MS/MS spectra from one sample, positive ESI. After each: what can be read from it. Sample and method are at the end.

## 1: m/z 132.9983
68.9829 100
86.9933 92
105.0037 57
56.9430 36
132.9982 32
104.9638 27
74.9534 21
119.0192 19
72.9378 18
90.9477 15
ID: Reads as magnesium adduct ion (MgC2H5O5+). The spectrum may be mixed. Eluted at 1.1 min. CE 40.

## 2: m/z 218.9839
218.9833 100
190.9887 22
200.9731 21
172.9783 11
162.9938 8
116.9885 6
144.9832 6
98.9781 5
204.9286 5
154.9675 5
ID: Precursor loses H2O to 200.9731, CO to 190.9887, CH2O2 to 172.9783, C2H2O3 to 144.9832. Formula: undetermined. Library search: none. Eluted at 1.1 min. CE 40.

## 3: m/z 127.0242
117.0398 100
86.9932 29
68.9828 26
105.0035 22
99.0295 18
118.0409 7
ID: Reads as magnesium adduct ion (MgC4H7O3+). The spectrum may be mixed. Eluted at 1.1 min. CE 40.

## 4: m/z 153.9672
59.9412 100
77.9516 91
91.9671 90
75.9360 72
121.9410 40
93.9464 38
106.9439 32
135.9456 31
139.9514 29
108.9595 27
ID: Likely inorganic or metal-containing ion. Eluted at 1.1 min. CE 40.

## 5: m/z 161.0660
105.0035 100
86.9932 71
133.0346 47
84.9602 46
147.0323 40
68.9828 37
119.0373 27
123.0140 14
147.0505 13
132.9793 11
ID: Reads as magnesium adduct ion (MgC5H13O4+). The spectrum may be mixed. Eluted at 1.1 min. CE 40.

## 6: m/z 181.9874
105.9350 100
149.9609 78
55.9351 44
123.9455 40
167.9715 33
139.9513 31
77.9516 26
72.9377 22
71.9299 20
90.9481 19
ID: Likely inorganic or metal-containing ion. Eluted at 1.1 min. CE 40.

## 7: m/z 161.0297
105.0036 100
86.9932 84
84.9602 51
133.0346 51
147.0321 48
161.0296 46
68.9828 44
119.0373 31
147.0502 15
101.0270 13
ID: Reads as magnesium adduct ion (MgC4H9O5+). The spectrum may be mixed. Eluted at 1.1 min. CE 40.

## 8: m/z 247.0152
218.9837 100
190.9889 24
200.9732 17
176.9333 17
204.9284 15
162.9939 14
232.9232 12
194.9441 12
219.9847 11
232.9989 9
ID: Likely inorganic or metal-containing ion. Eluted at 1.1 min. CE 40.

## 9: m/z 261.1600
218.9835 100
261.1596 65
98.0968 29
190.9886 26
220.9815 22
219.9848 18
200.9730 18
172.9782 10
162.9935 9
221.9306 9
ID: Best ion formula, uncertain: C15H21N2O2+. This scan alone may not settle the call. Some main peaks are unassigned, so the spectrum may be mixed. The spectrum may be mixed. Eluted at 1.1 min. CE 40.

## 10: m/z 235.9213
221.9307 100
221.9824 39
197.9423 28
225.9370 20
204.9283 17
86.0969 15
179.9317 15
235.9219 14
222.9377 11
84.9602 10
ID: Likely inorganic or metal-containing ion. The spectrum may be mixed. Eluted at 1.1 min. CE 40.

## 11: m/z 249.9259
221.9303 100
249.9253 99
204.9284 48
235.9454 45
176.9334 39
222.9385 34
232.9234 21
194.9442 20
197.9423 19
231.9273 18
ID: Likely inorganic or metal-containing ion. The spectrum may be mixed. Eluted at 1.1 min. CE 40.

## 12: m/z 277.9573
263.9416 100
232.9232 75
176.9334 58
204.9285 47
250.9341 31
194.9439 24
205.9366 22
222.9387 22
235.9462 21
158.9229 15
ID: Likely inorganic or metal-containing ion. Eluted at 1.1 min. CE 40.

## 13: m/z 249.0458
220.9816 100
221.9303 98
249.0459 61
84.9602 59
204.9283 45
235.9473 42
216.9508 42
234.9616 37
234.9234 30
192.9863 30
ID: Likely inorganic or metal-containing ion. The spectrum may be mixed. Eluted at 1.1 min. CE 40.

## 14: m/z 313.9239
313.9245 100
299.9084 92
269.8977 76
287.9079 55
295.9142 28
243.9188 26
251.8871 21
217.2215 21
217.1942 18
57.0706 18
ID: Likely inorganic or metal-containing ion. Eluted at 1.1 min. CE 40.

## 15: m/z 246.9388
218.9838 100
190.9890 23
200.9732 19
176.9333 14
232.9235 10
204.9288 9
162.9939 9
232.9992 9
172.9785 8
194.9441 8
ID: Likely inorganic or metal-containing ion. The spectrum may be mixed. Eluted at 1.1 min. CE 40.

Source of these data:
Source: Triticum aestivum
Instrument: Thermo Q Exactive HF-X Orbitrap
Sample: strain: Zhoumai 22; extract: 80% methanol; method: positive polarity, C18; material: grain; cultivar: ZM22; sample source: wheat grains
Dataset: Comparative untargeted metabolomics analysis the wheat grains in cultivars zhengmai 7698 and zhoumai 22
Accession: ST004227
